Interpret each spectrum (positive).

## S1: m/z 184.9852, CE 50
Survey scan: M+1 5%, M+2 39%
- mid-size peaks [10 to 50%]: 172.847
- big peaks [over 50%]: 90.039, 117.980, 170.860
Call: Likely inorganic or metal-containing ion. Retention time: 4.2 min.

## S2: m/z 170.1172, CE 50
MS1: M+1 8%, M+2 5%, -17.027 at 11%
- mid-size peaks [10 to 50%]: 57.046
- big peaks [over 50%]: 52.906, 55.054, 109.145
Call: The ion is C9H16NO2+. Much of the strong signal is not assigned to this ion. Retention time: 4.3 min.

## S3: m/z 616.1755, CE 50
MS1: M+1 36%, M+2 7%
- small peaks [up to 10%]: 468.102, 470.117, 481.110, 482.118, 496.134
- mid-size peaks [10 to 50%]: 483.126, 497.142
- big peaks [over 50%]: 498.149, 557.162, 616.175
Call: Candidate ion formulas, none certain: C28H30N3O13+ (96% of fragment height). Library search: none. Retention time: 4.2 min.

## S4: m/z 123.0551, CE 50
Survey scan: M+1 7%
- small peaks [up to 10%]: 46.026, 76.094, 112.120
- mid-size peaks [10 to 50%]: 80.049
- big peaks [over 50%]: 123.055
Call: Likely formula C6H6N2O ([M+H]+, ion C6H7N2O+). Retention time: 4.2 min.
Assigned peaks: m/z 123.055 C6H7N2O+ precursor; m/z 80.049 C5H6N+ (HNCO lost)
Candidates for C6H6N2O [M+H]+, with the chance of each: 43% Nicotinamide, NC(=O)c1cccnc1; 9% Isonicotinamide, NC(=O)c1ccncc1; 6% 4H-pyrrolo[1,2-e][1,2,5]oxadiazine, C1=NOc2cccn2C1; 42% other

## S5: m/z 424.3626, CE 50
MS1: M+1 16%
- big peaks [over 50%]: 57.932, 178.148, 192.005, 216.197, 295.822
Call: Tentative composition C22H50NO6+. This scan alone may not settle the call. Much of the strong signal is not assigned to this ion. Retention time: 4.3 min.

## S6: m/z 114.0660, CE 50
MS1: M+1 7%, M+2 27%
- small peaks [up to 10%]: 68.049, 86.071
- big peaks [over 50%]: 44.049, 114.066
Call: [M+H]+ of C4H7N3O, probably Creatinine, CN1CC(=O)NC1=N. Class: Carboxylic acids and derivatives. Retention time: 4.3 min.
Assigned peaks: m/z 114.066 C4H8N3O+ precursor; m/z 86.071 C3H8N3+ (CO lost); m/z 44.049 C2H6N+ (C2H2N2O lost)
Candidates for C4H7N3O [M+H]+, with the chance of each: 84% Creatinine, CN1CC(=O)NC1=N; 16% other

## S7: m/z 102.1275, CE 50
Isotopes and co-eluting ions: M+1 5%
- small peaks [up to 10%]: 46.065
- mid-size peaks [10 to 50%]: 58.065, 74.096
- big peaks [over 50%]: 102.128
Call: [M+H]+ of C6H15N; a weak lead is Triethylamine, CCN(CC)CC or something close to it. Retention time: 4.3 min.
Assigned peaks: m/z 102.128 C6H16N+ precursor; m/z 74.096 C4H12N+ (C2H4 lost); m/z 58.065 C3H8N+ (C3H8 lost); m/z 46.065 C2H8N+ (C4H8 lost)
Candidates for C6H15N [M+H]+, with the chance of each: 48% Triethylamine, CCN(CC)CC; 52% other

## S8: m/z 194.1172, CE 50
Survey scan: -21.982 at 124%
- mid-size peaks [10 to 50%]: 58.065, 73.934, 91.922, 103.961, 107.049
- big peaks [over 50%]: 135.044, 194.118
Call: Mass differences fit C3H9N to 135.044. Fragments with one fitting formula: 107.049 C7H7O+, 58.065 C3H8N+. Formula: undetermined. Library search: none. Retention time: 4.3 min.

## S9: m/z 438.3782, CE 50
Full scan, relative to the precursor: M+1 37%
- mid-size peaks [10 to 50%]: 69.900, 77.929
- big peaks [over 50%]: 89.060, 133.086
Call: Tentative composition C23H52NO6+. Retention time: 4.3 min.
Candidates for C23H48O6 [M+NH4]+, with the chance of each: 28% 2-[2-[2-[2-(2-tridecoxyethoxy)ethoxy]ethoxy]ethoxy]ethanol, CCCCCCCCCCCCCOCCOCCOCCOCCOCCO; 72% other

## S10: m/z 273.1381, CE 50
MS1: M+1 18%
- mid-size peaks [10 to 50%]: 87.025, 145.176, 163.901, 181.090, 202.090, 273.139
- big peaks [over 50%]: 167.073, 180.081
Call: The ion is C19H17N2+. This scan alone may not settle the call. Retention time: 4.2 min.
Assigned peaks: m/z 273.139 C19H17N2+ precursor; m/z 180.081 C13H10N+ (C6H7N lost); m/z 167.073 C12H9N+•
Candidates for C19H16N2 [M+H]+, with the chance of each: 7% 9-(2-pyridin-2-ylethyl)carbazole, c1ccc(CCn2c3ccccc3c3ccccc32)nc1; 5% 9-(2-pyridin-4-ylethyl)carbazole, c1ccc2c(c1)c1ccccc1n2CCc1ccncc1; 88% other

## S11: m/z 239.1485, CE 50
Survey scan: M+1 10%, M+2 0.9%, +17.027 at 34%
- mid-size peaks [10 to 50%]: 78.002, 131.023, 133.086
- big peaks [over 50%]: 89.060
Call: Tentatively pentaethylene glycol, OCCOCCOCCOCCOCCO (C10H22O6, [M+H]+). Retention time: 4.2 min.
Assigned peaks: m/z 133.086 C6H13O3+; m/z 89.060 C4H9O2+
Candidates for C10H22O6 [M+H]+, with the chance of each: 59% pentaethylene glycol, OCCOCCOCCOCCOCCO; 41% other

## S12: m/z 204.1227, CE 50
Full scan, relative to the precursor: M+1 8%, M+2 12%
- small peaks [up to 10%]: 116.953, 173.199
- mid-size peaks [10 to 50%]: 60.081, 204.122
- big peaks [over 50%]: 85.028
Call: [M]+ of C9H18NO4; a weak lead is Acetylcarnitine, CC(=O)OC(CC(=O)O)C[N+](C)(C)C or something close to it. Retention time: 4.3 min.
Assigned peaks: m/z 204.122 C9H18NO4+ precursor; m/z 85.028 C4H5O2+; m/z 60.081 C3H10N+
Candidates, with the chance of each: 30% Acetylcarnitine, CC(=O)OC(CC(=O)O)C[N+](C)(C)C as [M+H]+; 3% 4-acetyloxy-4-oxo-1-(trimethylazaniumyl)butan-2-olate, CC(=O)OC(=O)CC([O-])C[N+](C)(C)C as [M+H]+; 67% other

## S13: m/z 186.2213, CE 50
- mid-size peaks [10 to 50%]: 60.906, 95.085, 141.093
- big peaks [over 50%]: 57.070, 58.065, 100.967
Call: The ion is C12H28N+. The spectrum may be mixed. Retention time: 4.3 min.

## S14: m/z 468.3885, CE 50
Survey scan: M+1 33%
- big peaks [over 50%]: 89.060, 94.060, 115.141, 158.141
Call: The ion is C24H54NO7+. This scan alone may not settle the call. Much of the strong signal is not assigned to this ion. Retention time: 4.2 min.

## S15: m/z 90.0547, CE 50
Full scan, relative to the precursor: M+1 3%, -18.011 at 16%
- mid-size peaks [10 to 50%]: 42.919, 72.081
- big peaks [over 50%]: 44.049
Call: Likely formula C3H7NO2 ([M+H]+, ion C3H8NO2+). Retention time: 4.2 min.
Assigned peaks: m/z 44.049 C2H6N+ (CH2O2 lost)
Candidates for C3H7NO2 [M+H]+, with the chance of each: 14% Alanine, CC(N)C(=O)O; 86% other

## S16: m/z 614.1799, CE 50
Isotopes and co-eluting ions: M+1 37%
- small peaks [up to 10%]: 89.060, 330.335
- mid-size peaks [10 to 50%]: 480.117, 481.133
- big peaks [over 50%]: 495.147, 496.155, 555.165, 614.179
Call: Fragments with one fitting formula: 89.060 C4H9O2+. Formula: undetermined. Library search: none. Retention time: 4.2 min.

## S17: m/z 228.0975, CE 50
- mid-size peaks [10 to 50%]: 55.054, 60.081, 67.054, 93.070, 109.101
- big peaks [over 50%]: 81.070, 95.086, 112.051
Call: Tentatively Deoxycytidine, N=c1ccn(C2CC(O)C(CO)O2)c(O)n1 (C9H13N3O4, [M+H]+). The spectrum may be mixed. Retention time: 4.2 min.
Assigned peaks: m/z 112.051 C4H6N3O+; m/z 109.101 C8H13+; m/z 95.086 C7H11+; m/z 93.070 C7H9+; m/z 81.070 C6H9+; m/z 67.054 C5H7+; m/z 60.081 C3H10N+; m/z 55.054 C4H7+
Candidates for C9H13N3O4 [M+H]+, with the chance of each: 64% Deoxycytidine, N=c1ccn(C2CC(O)C(CO)O2)c(O)n1; 36% other

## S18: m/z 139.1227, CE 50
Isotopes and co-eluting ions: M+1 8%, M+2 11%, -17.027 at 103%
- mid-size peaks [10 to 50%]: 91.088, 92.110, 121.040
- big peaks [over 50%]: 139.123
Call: The ion is C8H15N2+. This scan alone may not settle the call. Retention time: 4.2 min.

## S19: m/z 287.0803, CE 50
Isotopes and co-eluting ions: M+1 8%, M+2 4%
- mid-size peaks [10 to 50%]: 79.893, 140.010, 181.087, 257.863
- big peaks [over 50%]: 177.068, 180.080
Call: Tentative composition C9H21O6P2+. This scan alone may not settle the call. Much of the strong signal is not assigned to this ion. Retention time: 4.2 min.

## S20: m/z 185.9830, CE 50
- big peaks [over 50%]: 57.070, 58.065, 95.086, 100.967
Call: Likely inorganic or metal-containing ion. This scan alone may not settle the call. The spectrum may be mixed. Retention time: 4.2 min.

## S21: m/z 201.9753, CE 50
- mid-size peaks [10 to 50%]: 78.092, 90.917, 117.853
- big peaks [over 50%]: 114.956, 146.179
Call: Likely inorganic or metal-containing ion. Retention time: 4.3 min.

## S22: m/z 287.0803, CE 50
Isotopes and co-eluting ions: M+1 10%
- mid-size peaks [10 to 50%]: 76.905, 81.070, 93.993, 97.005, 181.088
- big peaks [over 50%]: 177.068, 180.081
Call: Tentative composition C9H21O6P2+. This scan alone may not settle the call. Much of the strong signal is not assigned to this ion. Retention time: 4.2 min.

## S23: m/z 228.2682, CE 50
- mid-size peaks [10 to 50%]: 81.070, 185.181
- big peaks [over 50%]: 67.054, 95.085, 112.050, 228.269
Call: Tentative composition C15H34N+. The spectrum may be mixed. Retention time: 4.3 min.

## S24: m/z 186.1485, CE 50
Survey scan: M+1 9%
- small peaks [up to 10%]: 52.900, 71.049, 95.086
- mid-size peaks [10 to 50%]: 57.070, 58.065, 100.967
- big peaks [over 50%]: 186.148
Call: The ion is C10H20NO2+. Retention time: 4.3 min.
Assigned peaks: m/z 186.148 C10H20NO2+ precursor; m/z 95.086 C7H11+ (C3H9NO2 lost); m/z 71.049 C4H7O+; m/z 58.065 C3H8N+; m/z 57.070 C4H9+

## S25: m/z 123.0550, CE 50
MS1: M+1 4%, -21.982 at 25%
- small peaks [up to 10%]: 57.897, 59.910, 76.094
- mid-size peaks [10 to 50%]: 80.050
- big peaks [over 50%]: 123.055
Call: Likely formula C6H6N2O ([M+H]+, ion C6H7N2O+). Retention time: 4.3 min.

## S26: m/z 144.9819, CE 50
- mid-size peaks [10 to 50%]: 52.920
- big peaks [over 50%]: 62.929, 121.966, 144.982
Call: Likely inorganic or metal-containing ion. This scan alone may not settle the call. Retention time: 4.3 min.

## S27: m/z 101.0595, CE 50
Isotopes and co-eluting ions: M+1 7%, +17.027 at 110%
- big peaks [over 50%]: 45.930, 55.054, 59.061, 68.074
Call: Likely formula C5H8O2 ([M+H]+, ion C5H9O2+). Much of the strong signal is not assigned to this ion. Retention time: 4.2 min.

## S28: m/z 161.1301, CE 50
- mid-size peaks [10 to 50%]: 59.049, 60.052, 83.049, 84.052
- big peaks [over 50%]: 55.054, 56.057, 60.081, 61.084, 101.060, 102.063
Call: Fragments with one fitting formula: 101.060 C5H9O2+, 60.081 C3H10N+, 59.049 C3H7O+, 55.054 C4H7+. Formula: undetermined. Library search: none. The spectrum may be mixed. Retention time: 4.3 min.

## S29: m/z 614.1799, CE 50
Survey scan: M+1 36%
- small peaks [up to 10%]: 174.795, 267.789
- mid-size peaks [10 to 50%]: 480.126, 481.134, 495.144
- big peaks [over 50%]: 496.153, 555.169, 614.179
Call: Formula: undetermined. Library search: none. Retention time: 4.3 min.

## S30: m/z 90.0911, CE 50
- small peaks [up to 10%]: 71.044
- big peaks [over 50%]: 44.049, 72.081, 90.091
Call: Likely formula C4H11NO ([M+H]+, ion C4H12NO+). The spectrum may be mixed. Retention time: 4.2 min.
Assigned peaks: m/z 90.091 C4H12NO+ precursor; m/z 72.081 C4H10N+ (H2O lost); m/z 44.049 C2H6N+ (C2H6O lost)
Candidates for C4H11NO [M+H]+, with the chance of each: 41% Dimethylethanolamine, CN(C)CCO; 10% 2-(ethylamino)ethanol, CCNCCO; 4% propan-2-yloxymethanamine, CC(C)OCN; 45% other

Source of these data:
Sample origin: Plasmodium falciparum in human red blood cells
MS platform: Thermo Orbitrap Exploris 240
Time: 12 h
Health: infected
Dose: 41 µM
Material: red blood cells
Strain: PfD7-GFP
Sample: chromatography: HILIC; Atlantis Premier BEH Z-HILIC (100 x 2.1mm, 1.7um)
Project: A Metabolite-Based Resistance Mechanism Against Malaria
